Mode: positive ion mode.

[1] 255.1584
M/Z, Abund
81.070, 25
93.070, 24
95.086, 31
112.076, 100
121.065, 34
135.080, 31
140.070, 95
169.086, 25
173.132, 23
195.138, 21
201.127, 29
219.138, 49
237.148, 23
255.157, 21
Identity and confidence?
Losses from the precursor: H2O to 237.148, 2 H2O to 219.138, 3 H2O to 201.127, C2H4O2 to 195.138. By mass alone: 95.086 C7H11+, 93.070 C7H9+, 81.070 C6H9+. It comes off at 3.0 min.

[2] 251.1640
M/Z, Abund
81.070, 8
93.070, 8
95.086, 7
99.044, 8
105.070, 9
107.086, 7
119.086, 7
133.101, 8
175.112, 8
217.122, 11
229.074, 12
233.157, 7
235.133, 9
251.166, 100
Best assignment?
Tentative composition C15H23O3+. This spectrum alone may not be enough to confirm it. It comes off at 2.9 min.
Assigned peaks: 81.070 C6H9+; 93.070 C7H9+; 95.086 C7H11+; 99.044 C5H7O2+; 105.070 C8H9+; 107.086 C8H11+; 119.086 C9H11+; 175.112 C12H15O+ (loss of C3H8O2); 217.122 C14H17O2+ (loss of CH6O); 235.133 C14H19O3+ (loss of CH4); 251.166 C15H23O3+ (precursor)

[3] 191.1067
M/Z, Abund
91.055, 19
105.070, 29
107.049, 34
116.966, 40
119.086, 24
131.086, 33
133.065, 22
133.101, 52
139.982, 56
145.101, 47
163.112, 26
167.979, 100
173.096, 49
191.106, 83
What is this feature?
The ion is C12H15O2+. It comes off at 2.9 min.
Assigned peaks: 91.055 C7H7+; 105.070 C8H9+ (loss of C4H6O2); 107.049 C7H7O+ (loss of C5H8O); 119.086 C9H11+ (loss of C3H4O2); 131.086 C10H11+ (loss of C2H4O2); 133.065 C9H9O+ (loss of C3H6O); 163.112 C11H15O+ (loss of CO); 173.096 C12H13O+ (loss of H2O); 191.106 C12H15O2+ (precursor)

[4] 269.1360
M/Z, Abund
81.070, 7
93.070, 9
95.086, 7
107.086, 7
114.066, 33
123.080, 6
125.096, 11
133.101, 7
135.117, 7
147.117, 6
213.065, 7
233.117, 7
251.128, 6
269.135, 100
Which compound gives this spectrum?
Tentative composition C12H22NaO5+. It comes off at 2.6 min.
Assigned peaks: 81.070 C6H9+; 93.070 C7H9+; 95.086 C7H11+; 107.086 C8H11+; 123.080 C8H11O+; 125.096 C8H13O+; 251.128 C12H20NaO4+ (loss of H2O); 269.135 C12H22NaO5+ (precursor)

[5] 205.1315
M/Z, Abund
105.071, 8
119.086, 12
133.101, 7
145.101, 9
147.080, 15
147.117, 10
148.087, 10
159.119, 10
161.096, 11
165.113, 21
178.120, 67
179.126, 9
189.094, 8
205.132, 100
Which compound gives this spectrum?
Likely formula C10H18N2O ([M+Na]+, ion C10H18N2NaO+). This ion alone may not settle the call. It comes off at 2.9 min.
Assigned peaks: 119.086 C9H11+ (loss of CH7N2NaO); 178.120 C9H17NNaO+ (loss of HCN); 205.132 C10H18N2NaO+ (precursor)

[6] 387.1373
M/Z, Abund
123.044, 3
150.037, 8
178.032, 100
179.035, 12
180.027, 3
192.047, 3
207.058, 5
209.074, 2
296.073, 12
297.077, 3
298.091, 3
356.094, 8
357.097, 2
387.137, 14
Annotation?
[M+H]+ of C20H22N2O4S, probably CNCCN1C(=O)C(OC(C)=O)C(c2ccc(O)cc2)Sc2ccccc21. Likely class: Benzothiazepines. It comes off at 2.8 min.
Ranked candidates for C20H22N2O4S [M+H]+: CNCCN1C(=O)C(OC(C)=O)C(c2ccc(O)cc2)Sc2ccccc21, p=0.75; something else, p=0.25
Assigned peaks: 150.037 C8H8NS+; 178.032 C9H8NOS+; 207.058 C10H11N2OS+; 296.073 C17H14NO2S+ (loss of C3H9NO2); 356.094 C19H18NO4S+ (loss of CH5N); 387.137 C20H23N2O4S+ (precursor)

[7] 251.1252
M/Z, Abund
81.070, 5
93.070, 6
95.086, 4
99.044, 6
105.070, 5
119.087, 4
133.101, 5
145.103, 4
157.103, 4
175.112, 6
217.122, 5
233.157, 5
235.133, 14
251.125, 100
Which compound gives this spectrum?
Tentative composition C12H20NaO4+. It comes off at 2.8 min.
Assigned peaks: 81.070 C6H9+; 93.070 C7H9+; 95.086 C7H11+; 99.044 C5H7O2+; 105.070 C8H9+; 175.112 C12H15O+ (loss of H5NaO3); 251.125 C12H20NaO4+ (precursor)

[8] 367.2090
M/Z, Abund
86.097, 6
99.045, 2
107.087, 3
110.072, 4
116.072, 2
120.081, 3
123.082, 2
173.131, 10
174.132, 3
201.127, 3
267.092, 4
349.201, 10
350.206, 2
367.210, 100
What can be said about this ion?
Losses from the precursor: H2O to 349.201. By mass alone: 120.081 C8H10N+, 86.097 C5H12N+. It comes off at 2.5 min.

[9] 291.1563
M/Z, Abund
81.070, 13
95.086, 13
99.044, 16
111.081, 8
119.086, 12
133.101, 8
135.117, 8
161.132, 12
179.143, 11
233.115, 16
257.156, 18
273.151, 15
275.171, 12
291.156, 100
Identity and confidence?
Tentative composition C15H24NaO4+. It comes off at 2.8 min.
Assigned peaks: 81.070 C6H9+; 95.086 C7H11+; 99.044 C5H7O2+; 111.081 C7H11O+; 119.086 C9H11+; 161.132 C12H17+; 179.143 C12H19O+; 233.115 C12H18NaO3+ (loss of C3H6O); 291.156 C15H24NaO4+ (precursor)

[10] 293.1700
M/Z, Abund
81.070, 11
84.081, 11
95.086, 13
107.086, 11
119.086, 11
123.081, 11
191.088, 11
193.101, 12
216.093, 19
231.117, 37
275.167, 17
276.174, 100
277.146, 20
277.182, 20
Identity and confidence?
By mass alone: 119.086 C9H11+, 107.086 C8H11+, 95.086 C7H11+, 84.081 C5H10N+, 81.070 C6H9+. It comes off at 3.0 min.

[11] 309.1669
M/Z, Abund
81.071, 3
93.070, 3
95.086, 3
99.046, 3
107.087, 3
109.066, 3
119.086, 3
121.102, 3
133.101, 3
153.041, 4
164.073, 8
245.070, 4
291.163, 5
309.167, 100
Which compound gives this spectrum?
By mass alone: 119.086 C9H11+, 95.086 C7H11+, 93.070 C7H9+, 81.071 C6H9+. It comes off at 2.7 min.

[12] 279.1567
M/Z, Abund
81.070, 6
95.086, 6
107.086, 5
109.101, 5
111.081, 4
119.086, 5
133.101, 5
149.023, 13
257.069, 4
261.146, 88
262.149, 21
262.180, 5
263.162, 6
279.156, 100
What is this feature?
Tentative composition C14H24NaO4+. It comes off at 3.1 min.
Assigned peaks: 81.070 C6H9+; 95.086 C7H11+; 107.086 C8H11+; 109.101 C8H13+; 111.081 C7H11O+; 119.086 C9H11+; 261.146 C14H22NaO3+ (loss of H2O); 279.156 C14H24NaO4+ (precursor)

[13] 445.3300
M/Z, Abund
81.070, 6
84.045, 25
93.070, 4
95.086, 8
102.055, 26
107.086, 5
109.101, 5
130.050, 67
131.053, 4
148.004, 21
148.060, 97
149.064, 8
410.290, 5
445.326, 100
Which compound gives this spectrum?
By mass alone: 130.050 C5H8NO3+, 107.086 C8H11+, 102.055 C4H8NO2+, 95.086 C7H11+, 84.045 C4H6NO+, 81.070 C6H9+. It comes off at 3.0 min.

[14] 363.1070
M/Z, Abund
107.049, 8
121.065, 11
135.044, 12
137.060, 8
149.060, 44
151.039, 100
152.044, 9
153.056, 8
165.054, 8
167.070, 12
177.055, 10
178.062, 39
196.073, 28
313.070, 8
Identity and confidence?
Likely formula C18H18O8 ([M+H]+, ion C18H19O8+). It comes off at 2.7 min.
Ranked candidates for C18H18O8 [M+H]+: COc1cc(C(=O)C(CO)Oc2ccc(C(=O)O)cc2OC)ccc1O (in silico), p=0.18; something else, p=0.82
Assigned peaks: 107.049 C7H7O+; 121.065 C8H9O+; 135.044 C8H7O2+; 137.060 C8H9O2+; 149.060 C9H9O2+; 151.039 C8H7O3+; 165.054 C9H9O3+; 167.070 C9H11O3+; 177.055 C10H9O3+; 178.062 C10H10O3+•; 196.073 C10H12O4+•; 313.070 C17H13O6+ (loss of CH6O2)

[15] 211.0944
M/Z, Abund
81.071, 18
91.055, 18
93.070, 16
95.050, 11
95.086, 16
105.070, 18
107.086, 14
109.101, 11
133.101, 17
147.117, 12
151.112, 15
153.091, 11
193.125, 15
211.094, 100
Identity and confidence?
Likely formula C9H16O4 ([M+Na]+, ion C9H16NaO4+). A better scan would help confirm this. It comes off at 2.7 min.
Assigned peaks: 81.071 C6H9+; 91.055 C7H7+; 93.070 C7H9+; 95.050 C6H7O+; 95.086 C7H11+; 105.070 C8H9+; 107.086 C8H11+; 109.101 C8H13+; 153.091 C9H13O2+ (loss of H3NaO2); 211.094 C9H16NaO4+ (precursor)

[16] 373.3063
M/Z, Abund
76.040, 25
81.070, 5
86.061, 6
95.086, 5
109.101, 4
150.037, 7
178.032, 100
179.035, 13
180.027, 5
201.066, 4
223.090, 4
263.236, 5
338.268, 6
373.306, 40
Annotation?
By mass alone: 95.086 C7H11+, 86.061 C4H8NO+, 76.040 C2H6NO2+. It comes off at 3.0 min.

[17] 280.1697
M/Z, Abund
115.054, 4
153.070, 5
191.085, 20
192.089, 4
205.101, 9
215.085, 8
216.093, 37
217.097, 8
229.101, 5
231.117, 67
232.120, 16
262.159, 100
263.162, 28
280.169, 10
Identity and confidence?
[M+H]+ of C19H21NO, probably E-10-Hydroxynortriptyline, CNCCC=C1c2ccccc2CC(O)c2ccccc21. Likely class: Dibenzocycloheptenes. It comes off at 2.7 min.
Ranked candidates for C19H21NO [M+H]+: E-10-Hydroxynortriptyline, CNCCC=C1c2ccccc2CC(O)c2ccccc21, p=0.77; something else, p=0.23
Assigned peaks: 115.054 C9H7+; 153.070 C12H9+; 191.085 C15H11+ (loss of C4H11NO); 205.101 C16H13+ (loss of C3H9NO); 216.093 C17H12+•; 231.117 C18H15+ (loss of CH7NO); 262.159 C19H20N+ (loss of H2O); 280.169 C19H22NO+ (precursor)

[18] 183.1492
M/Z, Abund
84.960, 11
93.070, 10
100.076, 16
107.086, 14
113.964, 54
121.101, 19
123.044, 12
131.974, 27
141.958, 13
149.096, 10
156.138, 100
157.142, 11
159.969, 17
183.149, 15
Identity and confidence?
Likely formula C10H18N2O ([M+H]+, ion C10H19N2O+). It comes off at 2.9 min.
Assigned peaks: 93.070 C7H9+ (loss of C3H10N2O); 100.076 C5H10NO+ (loss of C5H9N); 107.086 C8H11+ (loss of C2H8N2O); 156.138 C9H18NO+ (loss of HCN); 183.149 C10H19N2O+ (precursor)

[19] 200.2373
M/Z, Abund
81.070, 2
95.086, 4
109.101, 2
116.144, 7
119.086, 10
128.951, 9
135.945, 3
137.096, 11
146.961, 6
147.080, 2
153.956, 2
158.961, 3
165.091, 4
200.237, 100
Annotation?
Tentative composition C13H30N+. It comes off at 3.0 min.

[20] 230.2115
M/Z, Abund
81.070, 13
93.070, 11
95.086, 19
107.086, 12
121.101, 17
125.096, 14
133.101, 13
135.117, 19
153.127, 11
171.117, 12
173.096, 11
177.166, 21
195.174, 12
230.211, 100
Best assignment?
Tentative composition C13H28NO2+. It comes off at 3.0 min.

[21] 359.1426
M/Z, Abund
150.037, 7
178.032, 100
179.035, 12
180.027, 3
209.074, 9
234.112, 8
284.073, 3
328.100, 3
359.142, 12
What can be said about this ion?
[M+H]+ of C19H22N2O3S; a weak lead is CNCCN1C(=O)C(O)C(c2ccc(OC)cc2)Sc2ccccc21 or something close to it. Likely class: Benzothiazepines. It comes off at 3.0 min.
Ranked candidates for C19H22N2O3S [M+H]+: CNCCN1C(=O)C(O)C(c2ccc(OC)cc2)Sc2ccccc21, p=0.47; Deacetyl-O-demethyldiltiazem, CN(C)CCN1C(=O)C(O)C(c2ccc(O)cc2)Sc2ccccc21, p=0.24; something else, p=0.29
Assigned peaks: 150.037 C8H8NS+; 178.032 C9H8NOS+; 209.074 C10H13N2OS+; 234.112 C13H16NO3+; 359.142 C19H23N2O3S+ (precursor)

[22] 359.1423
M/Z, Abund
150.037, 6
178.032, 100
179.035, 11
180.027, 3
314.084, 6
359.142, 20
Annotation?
[M+H]+ of C19H22N2O3S, probably Deacetyl-O-demethyldiltiazem, CN(C)CCN1C(=O)C(O)C(c2ccc(O)cc2)Sc2ccccc21. Likely class: Benzothiazepines. It comes off at 2.5 min.
Ranked candidates for C19H22N2O3S [M+H]+: Deacetyl-O-demethyldiltiazem, CN(C)CCN1C(=O)C(O)C(c2ccc(O)cc2)Sc2ccccc21, p=0.72; something else, p=0.28
Assigned peaks: 150.037 C8H8NS+; 178.032 C9H8NOS+; 314.084 C17H16NO3S+ (loss of C2H7N); 359.142 C19H23N2O3S+ (precursor)

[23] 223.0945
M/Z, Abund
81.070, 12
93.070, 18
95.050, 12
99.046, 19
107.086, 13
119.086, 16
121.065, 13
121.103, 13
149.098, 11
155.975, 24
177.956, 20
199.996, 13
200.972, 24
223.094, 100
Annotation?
Likely formula C10H16O4 ([M+Na]+, ion C10H16NaO4+). It comes off at 2.6 min.

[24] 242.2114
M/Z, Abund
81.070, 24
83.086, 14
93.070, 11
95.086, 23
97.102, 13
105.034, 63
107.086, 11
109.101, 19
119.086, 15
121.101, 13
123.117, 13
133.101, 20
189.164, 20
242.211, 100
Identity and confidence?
The ion is C14H28NO2+. It comes off at 3.1 min.
Assigned peaks: 81.070 C6H9+; 83.086 C6H11+; 93.070 C7H9+; 95.086 C7H11+; 97.102 C7H13+; 107.086 C8H11+; 109.101 C8H13+; 119.086 C9H11+; 123.117 C9H15+; 189.164 C14H21+ (loss of 2 H2O + NH3); 242.211 C14H28NO2+ (precursor)

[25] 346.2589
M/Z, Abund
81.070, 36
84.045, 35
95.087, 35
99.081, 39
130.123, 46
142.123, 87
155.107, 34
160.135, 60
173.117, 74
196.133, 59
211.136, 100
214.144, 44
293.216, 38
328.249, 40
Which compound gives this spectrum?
Formula candidates: C18H36NO5+ 0.68. Top candidate: [M+H]+ of C18H35NO5. Under C18H36NO5+: fragment formulas: 328.249 C18H34NO4+, 214.144 C11H20NO3+, 173.117 C9H17O3+, 155.107 C9H15O2+, 142.123 C8H16NO+, 130.123 C7H16NO+, 99.081 C6H11O+, 84.045 C4H6NO+, 81.070 C6H9+. Losses from the precursor: H2O to 328.249. It comes off at 3.0 min.

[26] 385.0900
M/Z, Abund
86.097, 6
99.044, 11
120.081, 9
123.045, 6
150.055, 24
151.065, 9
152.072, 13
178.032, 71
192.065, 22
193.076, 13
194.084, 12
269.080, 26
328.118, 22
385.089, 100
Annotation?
Formula candidates: C17H17F3N2O3P+ 0.10. By mass alone: 123.045 C7H7O2+, 120.081 C8H10N+, 86.097 C5H12N+. It comes off at 2.7 min.

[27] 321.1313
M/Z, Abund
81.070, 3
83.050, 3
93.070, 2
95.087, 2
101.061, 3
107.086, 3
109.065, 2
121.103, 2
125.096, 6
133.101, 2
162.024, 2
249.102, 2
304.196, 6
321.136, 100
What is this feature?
By mass alone: 107.086 C8H11+, 93.070 C7H9+, 81.070 C6H9+. It comes off at 2.6 min.

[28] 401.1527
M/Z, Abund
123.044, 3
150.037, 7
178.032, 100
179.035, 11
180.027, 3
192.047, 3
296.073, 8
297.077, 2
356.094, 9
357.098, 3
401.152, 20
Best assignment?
Tentatively CC(=O)OC1C(=O)N(CCN(C)C)c2ccccc2SC1c1ccc(O)cc1 (C21H24N2O4S, [M+H]+). Likely class: Benzothiazepines. It comes off at 2.9 min.
Ranked candidates for C21H24N2O4S [M+H]+: CC(=O)OC1C(=O)N(CCN(C)C)c2ccccc2SC1c1ccc(O)cc1, p=0.56; N-Desmethyl Diltiazem, CNCCN1C(=O)C(OC(C)=O)C(c2ccc(OC)cc2)Sc2ccccc21, p=0.13; something else, p=0.31
Assigned peaks: 150.037 C8H8NS+; 178.032 C9H8NOS+; 296.073 C17H14NO2S+; 356.094 C19H18NO4S+ (loss of C2H7N); 401.152 C21H25N2O4S+ (precursor)

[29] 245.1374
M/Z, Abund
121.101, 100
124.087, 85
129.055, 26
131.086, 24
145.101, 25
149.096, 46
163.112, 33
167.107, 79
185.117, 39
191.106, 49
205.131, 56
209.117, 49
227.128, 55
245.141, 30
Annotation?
Losses from the precursor: H2O to 227.128, 2 H2O to 209.117, 3 H2O to 191.106, C2H4O2 to 185.117. By mass alone: 131.086 C10H11+. It comes off at 2.9 min.

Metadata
Organism listed for the study: Homo sapiens
Mass spectrometer: Q Exactive
Preparation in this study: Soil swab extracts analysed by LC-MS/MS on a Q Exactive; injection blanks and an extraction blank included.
Material: soil beneath corpse left hip
Time: 10 days since placement
Setting: pine forest
Health: post rupture
Treatment: corpse decomposition
Dataset: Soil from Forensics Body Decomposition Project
